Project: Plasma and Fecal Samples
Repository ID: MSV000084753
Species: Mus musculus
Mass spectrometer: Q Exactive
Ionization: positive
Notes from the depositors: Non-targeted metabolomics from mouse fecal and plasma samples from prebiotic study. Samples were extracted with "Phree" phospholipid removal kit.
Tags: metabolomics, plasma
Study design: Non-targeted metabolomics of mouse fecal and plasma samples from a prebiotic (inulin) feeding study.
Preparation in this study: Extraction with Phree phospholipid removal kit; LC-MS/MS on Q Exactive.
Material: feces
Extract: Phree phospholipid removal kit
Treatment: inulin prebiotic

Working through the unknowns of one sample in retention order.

{"title": "F1", "selectedIonMz": 649.3104, "z": "1+", "retentionTimeS": 574, "MZ": [81.0706, 95.0861, 97.1017, 98.9847, 109.1017, 137.0001, 155.0106, 173.0212, 211.0368, 216.9664, 229.0474, 234.9769, 291.0031, 309.0137], "height": [6, 6, 3, 38, 4, 4, 100, 7, 35, 6, 16, 24, 22, 6], "ion": ["C6H9+", "C7H11+", "", "H4O4P+", "C8H13+", "C3H6O4P+", "C3H8O5P+", "C3H10O6P+", "C6H12O6P+", "C3H7O7P2+", "C6H14O7P+", "C3H9O8P2+", "C6H13O9P2+", "C6H15O10P2+"]}
Assignment: Tentative composition C27H55O13P2+. (p = 0.61)

{"title": "F2", "selectedIonMz": 649.3134, "z": "1+", "retentionTimeS": 575, "MZ": [81.0706, 95.0861, 98.9847, 109.1016, 137.0000, 155.0105, 173.0212, 211.0368, 216.9663, 229.0474, 234.9769, 291.0031, 309.0136], "height": [6, 7, 39, 5, 4, 100, 8, 35, 7, 15, 23, 22, 6], "ion": ["C6H9+", "C7H11+", "H4O4P+", "C8H13+", "", "C3H8O5P+", "C3H10O6P+", "C6H12O6P+", "C3H7O7P2+", "C6H14O7P+", "C3H9O8P2+", "C6H13O9P2+", "C6H15O10P2+"]}
Assignment: Tentative composition C27H55O13P2+. Class: Glycerophospholipids. (p = 0.61)

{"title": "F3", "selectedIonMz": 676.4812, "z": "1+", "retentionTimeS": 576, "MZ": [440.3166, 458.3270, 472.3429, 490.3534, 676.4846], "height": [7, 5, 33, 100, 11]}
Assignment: Tentative formulas, best first: C39H66NO8+, score 0.32.

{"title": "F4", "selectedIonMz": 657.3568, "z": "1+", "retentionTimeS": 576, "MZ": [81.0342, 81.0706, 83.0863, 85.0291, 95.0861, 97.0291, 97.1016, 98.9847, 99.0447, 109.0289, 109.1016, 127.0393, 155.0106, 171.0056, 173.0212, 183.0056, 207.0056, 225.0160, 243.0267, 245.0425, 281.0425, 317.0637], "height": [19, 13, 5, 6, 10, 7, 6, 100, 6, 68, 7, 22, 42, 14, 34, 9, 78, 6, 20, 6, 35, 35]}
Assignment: Tentative formulas, best first: C37H54O8P+, score 0.44. Fragments with one fitting formula: 109.1016 C8H13+, 109.0289 C6H5O2+, 99.0447 C5H7O2+, 97.1016 C7H13+, 97.0291 C5H5O2+, 95.0861 C7H11+, 85.0291 C4H5O2+, 83.0863 C6H11+, 81.0706 C6H9+, 81.0342 C5H5O+.

{"title": "F5", "selectedIonMz": 649.3101, "z": "1+", "retentionTimeS": 577, "MZ": [81.0706, 95.0861, 97.1018, 98.9848, 109.1017, 137.0000, 155.0106, 173.0212, 211.0369, 216.9664, 229.0474, 234.9769, 291.0032, 309.0136, 462.3584, 463.3612], "height": [6, 7, 4, 39, 5, 5, 100, 7, 37, 7, 16, 26, 24, 6, 5, 13], "ion": ["C6H9+", "C7H11+", "C7H13+", "H4O4P+", "C8H13+", "C3H6O4P+", "C3H8O5P+", "C3H10O6P+", "C6H12O6P+", "C3H7O7P2+", "C6H14O7P+", "C3H9O8P2+", "C6H13O9P2+", "C6H15O10P2+", "", ""]}
Assignment: Tentative composition C27H55O13P2+. (p = 0.61)

{"title": "F6", "selectedIonMz": 279.2320, "z": "1+", "retentionTimeS": 578, "MZ": [79.0549, 81.0706, 83.0862, 93.0705, 95.0861, 99.0810, 107.0860, 109.1016, 121.1016, 123.1172, 133.1013, 135.1170, 137.1327, 139.1120, 147.1171, 149.0236, 149.1328, 165.1275, 173.1328, 243.2111, 261.2216, 279.2321], "height": [8, 41, 5, 13, 42, 8, 8, 21, 14, 11, 5, 9, 6, 5, 9, 100, 5, 5, 5, 6, 14, 49], "ion": ["C6H7+", "C6H9+", "C6H11+", "C7H9+", "C7H11+", "C6H11O+", "C8H11+", "C8H13+", "C9H13+", "C9H15+", "C10H13+", "C10H15+", "C10H17+", "C9H15O+", "C11H15+", "", "C11H17+", "C11H17O+", "", "C18H27+ loss of 2 H2O", "C18H29O+ loss of H2O", "C18H31O2+ precursor"]}
Assignment: Composition C18H31O2+; not identified further. (p = 1.00)

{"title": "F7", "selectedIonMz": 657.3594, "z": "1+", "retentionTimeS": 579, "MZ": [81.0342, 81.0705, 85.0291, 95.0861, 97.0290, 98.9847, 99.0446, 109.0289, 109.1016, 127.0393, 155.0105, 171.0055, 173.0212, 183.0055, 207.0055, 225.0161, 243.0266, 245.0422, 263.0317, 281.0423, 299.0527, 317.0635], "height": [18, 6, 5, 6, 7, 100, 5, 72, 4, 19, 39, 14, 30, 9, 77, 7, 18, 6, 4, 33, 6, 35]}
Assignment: Tentative formulas, best first: C35H54NaO10+, score 0.13. Fragments with one fitting formula: 109.0289 C6H5O2+, 97.0290 C5H5O2+, 95.0861 C7H11+, 85.0291 C4H5O2+, 81.0705 C6H9+, 81.0342 C5H5O+.

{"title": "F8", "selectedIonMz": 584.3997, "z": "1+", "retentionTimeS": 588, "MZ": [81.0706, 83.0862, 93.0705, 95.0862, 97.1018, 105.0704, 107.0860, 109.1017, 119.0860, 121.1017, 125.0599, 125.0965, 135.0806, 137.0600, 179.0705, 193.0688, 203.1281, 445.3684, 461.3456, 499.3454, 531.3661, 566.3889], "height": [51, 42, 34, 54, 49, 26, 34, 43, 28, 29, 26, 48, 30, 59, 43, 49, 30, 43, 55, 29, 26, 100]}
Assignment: Tentative formulas, best first: C32H58NO6S+, score 0.33. Losses from the precursor: H2O to 566.3889. Fragments with one fitting formula: 121.1017 C9H13+, 119.0860 C9H11+, 109.1017 C8H13+, 107.0860 C8H11+, 105.0704 C8H9+, 97.1018 C7H13+, 95.0862 C7H11+, 93.0705 C7H9+, 83.0862 C6H11+, 81.0706 C6H9+.

{"title": "F9", "selectedIonMz": 495.3079, "z": "1+", "retentionTimeS": 589, "MZ": [81.0706, 83.0862, 95.0861, 97.1018, 98.9847, 109.1017, 155.0106, 173.0212, 229.0474], "height": [9, 4, 10, 5, 61, 6, 100, 23, 13], "ion": ["C6H9+", "C6H11+", "C7H11+", "C7H13+", "H4O4P+", "C8H13+", "C3H8O5P+", "C3H10O6P+", "C6H14O7P+"]}
Assignment: Ion C24H48O8P+, likely [M+H]+ of C24H47O8P; structure open. (p = 0.99)

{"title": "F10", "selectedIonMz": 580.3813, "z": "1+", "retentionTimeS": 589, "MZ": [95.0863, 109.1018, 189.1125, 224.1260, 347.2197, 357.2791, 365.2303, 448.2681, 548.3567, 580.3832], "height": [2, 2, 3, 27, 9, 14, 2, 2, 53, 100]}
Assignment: Tentative formulas, best first: C30H55NNaO8+, score 0.10. Losses from the precursor: CH4O to 548.3567.

{"title": "F11", "selectedIonMz": 526.3750, "z": "1+", "retentionTimeS": 590, "MZ": [81.0341, 81.0705, 83.0862, 95.0497, 95.0861, 103.0395, 109.1016, 123.0808, 125.0964, 151.0756, 151.1118, 155.1069, 163.1120, 170.1179, 173.1175, 193.1226, 201.1124, 225.1487, 275.2009, 293.2112, 307.2271, 325.2375], "height": [6, 8, 9, 8, 12, 6, 9, 16, 7, 30, 9, 22, 8, 8, 8, 25, 11, 18, 17, 16, 100, 7], "ion": ["C5H5O+", "C6H9+", "C6H11+", "C6H7O+", "C7H11+", "C4H7O3+", "C8H13+", "C8H11O+", "C8H13O+", "C9H11O2+", "C10H15O+", "C9H15O2+", "C11H15O+", "C9H16NO2+", "C9H17O3+", "C12H17O2+", "C10H17O4+", "C13H21O3+", "C18H27O2+", "C18H29O3+", "C19H31O3+", "C19H33O4+"]}
Assignment: Tentative composition C29H52NO7+. This scan alone may not settle the call. (p = 0.74)

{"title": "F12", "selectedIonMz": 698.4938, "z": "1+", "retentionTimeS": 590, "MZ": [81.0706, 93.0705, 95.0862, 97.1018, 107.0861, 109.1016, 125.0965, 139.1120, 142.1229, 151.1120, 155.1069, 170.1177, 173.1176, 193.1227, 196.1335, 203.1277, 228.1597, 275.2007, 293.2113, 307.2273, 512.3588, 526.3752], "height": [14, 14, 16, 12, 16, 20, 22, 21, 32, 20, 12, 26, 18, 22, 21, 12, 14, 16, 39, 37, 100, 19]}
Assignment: Fragments with one fitting formula: 109.1016 C8H13+, 107.0861 C8H11+, 97.1018 C7H13+, 95.0862 C7H11+, 93.0705 C7H9+, 81.0706 C6H9+.

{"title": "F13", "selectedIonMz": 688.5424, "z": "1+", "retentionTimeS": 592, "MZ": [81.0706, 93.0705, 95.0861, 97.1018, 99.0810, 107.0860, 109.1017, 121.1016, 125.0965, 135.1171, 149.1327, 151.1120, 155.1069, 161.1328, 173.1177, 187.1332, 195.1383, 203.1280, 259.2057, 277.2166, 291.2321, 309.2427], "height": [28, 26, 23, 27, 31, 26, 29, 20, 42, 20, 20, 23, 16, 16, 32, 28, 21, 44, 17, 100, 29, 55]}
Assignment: Tentative formulas, best first: C42H75NO4P+, score 0.16. Fragments with one fitting formula: 161.1328 C12H17+, 149.1327 C11H17+, 135.1171 C10H15+, 121.1016 C9H13+, 109.1017 C8H13+, 107.0860 C8H11+, 99.0810 C6H11O+, 97.1018 C7H13+, 95.0861 C7H11+, 93.0705 C7H9+, 81.0706 C6H9+.

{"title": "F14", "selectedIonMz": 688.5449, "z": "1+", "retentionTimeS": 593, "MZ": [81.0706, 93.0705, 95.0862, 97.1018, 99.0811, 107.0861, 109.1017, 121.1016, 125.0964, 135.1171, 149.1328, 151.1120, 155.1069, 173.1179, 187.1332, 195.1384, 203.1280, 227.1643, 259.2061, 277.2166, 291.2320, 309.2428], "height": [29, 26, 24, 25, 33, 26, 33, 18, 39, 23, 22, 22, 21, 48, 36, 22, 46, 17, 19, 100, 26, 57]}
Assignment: Fragments with one fitting formula: 149.1328 C11H17+, 135.1171 C10H15+, 121.1016 C9H13+, 109.1017 C8H13+, 107.0861 C8H11+, 99.0811 C6H11O+, 97.1018 C7H13+, 95.0862 C7H11+, 93.0705 C7H9+, 81.0706 C6H9+.

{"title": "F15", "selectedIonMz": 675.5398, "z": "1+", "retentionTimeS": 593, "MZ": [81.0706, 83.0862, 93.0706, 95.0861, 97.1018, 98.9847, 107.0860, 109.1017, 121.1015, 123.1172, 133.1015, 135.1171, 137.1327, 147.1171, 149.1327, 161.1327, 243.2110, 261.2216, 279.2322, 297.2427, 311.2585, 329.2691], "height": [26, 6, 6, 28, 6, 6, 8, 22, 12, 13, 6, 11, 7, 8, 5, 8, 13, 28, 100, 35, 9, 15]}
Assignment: Tentative formulas, best first: C38H75O9+, score 0.75. The first would be C38H74O9 as [M+H]+. Assuming C38H75O9+: assigned ions: 329.2691 C19H37O4+, 311.2585 C19H35O3+, 297.2427 C18H33O3+, 279.2322 C18H31O2+, 261.2216 C18H29O+, 243.2110 C18H27+, 161.1327 C12H17+, 149.1327 C11H17+, 147.1171 C11H15+, 137.1327 C10H17+, 135.1171 C10H15+, 133.1015 C10H13+, 123.1172 C9H15+, 121.1015 C9H13+, 109.1017 C8H13+, 107.0860 C8H11+, 97.1018 C7H13+, 95.0861 C7H11+, 93.0706 C7H9+, 83.0862 C6H11+, 81.0706 C6H9+.

{"title": "F16", "selectedIonMz": 495.3075, "z": "1+", "retentionTimeS": 594, "MZ": [81.0706, 83.0862, 95.0861, 97.1018, 98.9847, 109.1017, 155.0105, 173.0212, 229.0474], "height": [8, 4, 10, 5, 60, 7, 100, 22, 14], "ion": ["C6H9+", "", "C7H11+", "C7H13+", "H4O4P+", "C8H13+", "C3H8O5P+", "C3H10O6P+", "C6H14O7P+"]}
Assignment: Ion C24H48O8P+, likely [M+H]+ of C24H47O8P; structure open. Class: Glycerophospholipids. (p = 0.99)

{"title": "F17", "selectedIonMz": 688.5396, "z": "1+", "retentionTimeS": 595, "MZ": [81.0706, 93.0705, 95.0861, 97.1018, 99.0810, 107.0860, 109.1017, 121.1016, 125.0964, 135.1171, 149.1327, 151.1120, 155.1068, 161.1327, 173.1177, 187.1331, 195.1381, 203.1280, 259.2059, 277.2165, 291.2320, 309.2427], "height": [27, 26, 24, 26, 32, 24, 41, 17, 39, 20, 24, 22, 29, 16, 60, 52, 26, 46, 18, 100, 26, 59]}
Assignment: Tentative formulas, best first: C38H74NO9+, score 0.18. Fragments with one fitting formula: 161.1327 C12H17+, 149.1327 C11H17+, 135.1171 C10H15+, 121.1016 C9H13+, 109.1017 C8H13+, 107.0860 C8H11+, 99.0810 C6H11O+, 97.1018 C7H13+, 95.0861 C7H11+, 93.0705 C7H9+, 81.0706 C6H9+.

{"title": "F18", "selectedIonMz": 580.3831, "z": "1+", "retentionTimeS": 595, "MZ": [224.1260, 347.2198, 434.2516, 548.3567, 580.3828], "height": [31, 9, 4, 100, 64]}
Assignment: Tentative formulas, best first: C30H55NNaO8+, score 0.09. Losses from the precursor: CH4O to 548.3567.

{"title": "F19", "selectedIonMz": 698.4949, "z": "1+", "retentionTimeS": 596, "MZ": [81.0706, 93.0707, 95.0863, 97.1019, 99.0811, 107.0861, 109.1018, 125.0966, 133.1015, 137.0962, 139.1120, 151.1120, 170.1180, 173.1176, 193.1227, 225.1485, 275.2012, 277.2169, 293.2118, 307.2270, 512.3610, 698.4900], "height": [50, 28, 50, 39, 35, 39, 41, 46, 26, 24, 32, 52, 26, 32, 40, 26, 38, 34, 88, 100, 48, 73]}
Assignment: Fragments with one fitting formula: 133.1015 C10H13+, 125.0966 C8H13O+, 109.1018 C8H13+, 107.0861 C8H11+, 99.0811 C6H11O+, 97.1019 C7H13+, 95.0863 C7H11+, 93.0707 C7H9+, 81.0706 C6H9+.

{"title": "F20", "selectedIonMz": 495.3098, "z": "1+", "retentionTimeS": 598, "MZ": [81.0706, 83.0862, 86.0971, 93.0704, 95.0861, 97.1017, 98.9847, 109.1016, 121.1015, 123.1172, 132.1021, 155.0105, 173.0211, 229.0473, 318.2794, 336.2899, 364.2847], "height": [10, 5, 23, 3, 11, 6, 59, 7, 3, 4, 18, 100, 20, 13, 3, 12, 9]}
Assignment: Fragments with one fitting formula: 109.1016 C8H13+, 97.1017 C7H13+, 95.0861 C7H11+, 86.0971 C5H12N+, 81.0706 C6H9+.

{"title": "F21", "selectedIonMz": 355.2852, "z": "1+", "retentionTimeS": 598, "MZ": [79.0548, 81.0705, 83.0861, 93.0704, 95.0860, 97.1016, 107.0859, 109.1015, 119.0858, 121.1014, 123.1170, 133.1013, 135.1169, 137.1325, 147.1168, 149.1325, 161.1325, 163.1481, 175.1481, 245.2263, 263.2369, 337.2736], "height": [15, 95, 30, 26, 100, 25, 25, 67, 19, 42, 42, 29, 26, 17, 25, 25, 32, 26, 24, 77, 81, 58], "ion": ["C6H7+", "C6H9+", "C6H11+", "C7H9+", "C7H11+", "C7H13+", "C8H11+", "C8H13+", "C9H11+", "C9H13+", "C9H15+", "C10H13+", "C10H15+", "C10H17+", "C11H15+", "C11H17+", "C12H17+", "C12H19+", "C13H19+", "C18H29+", "C18H31O+ loss of C3H8O3", "C21H37O3+ loss of H2O"]}
Assignment: Ion C21H39O4+, likely [M+H]+ of C21H38O4; structure open. (p = 0.96)

{"title": "F22", "selectedIonMz": 337.2740, "z": "1+", "retentionTimeS": 599, "MZ": [79.0549, 81.0706, 83.0862, 91.0548, 93.0705, 95.0861, 97.1017, 105.0704, 107.0860, 109.1016, 119.0859, 121.1015, 123.1172, 133.1014, 135.1171, 137.1327, 147.1171, 161.1327, 163.1484, 245.2266, 263.2371, 337.2740], "height": [9, 47, 19, 6, 13, 45, 13, 6, 10, 26, 7, 12, 12, 9, 7, 5, 7, 5, 5, 6, 10, 100], "ion": ["C6H7+", "C6H9+", "C6H11+", "C7H7+", "C7H9+", "C7H11+", "C7H13+", "C8H9+", "C8H11+", "C8H13+", "C9H11+", "C9H13+", "C9H15+", "C10H13+", "C10H15+", "C10H17+", "C11H15+", "C12H17+", "C12H19+", "C18H29+ loss of C3H8O3", "C18H31O+ loss of C3H6O2", "C21H37O3+ precursor"]}
Assignment: A weak lead: MG 18:2, C21H38O4, [M+H-H2O]+. (p = 0.58)
